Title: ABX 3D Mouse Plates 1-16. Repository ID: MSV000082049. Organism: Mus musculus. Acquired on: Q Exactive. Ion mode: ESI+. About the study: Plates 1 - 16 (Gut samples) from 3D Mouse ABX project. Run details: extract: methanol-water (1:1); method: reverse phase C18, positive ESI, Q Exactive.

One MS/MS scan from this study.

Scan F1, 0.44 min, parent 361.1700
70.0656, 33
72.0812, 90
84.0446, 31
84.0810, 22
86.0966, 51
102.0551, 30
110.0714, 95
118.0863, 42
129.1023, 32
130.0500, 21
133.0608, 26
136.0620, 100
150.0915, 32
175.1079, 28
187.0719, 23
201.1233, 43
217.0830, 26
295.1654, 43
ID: Tentative composition C14H25N4O7+. This scan alone may not settle the call. Confidence 0.74.
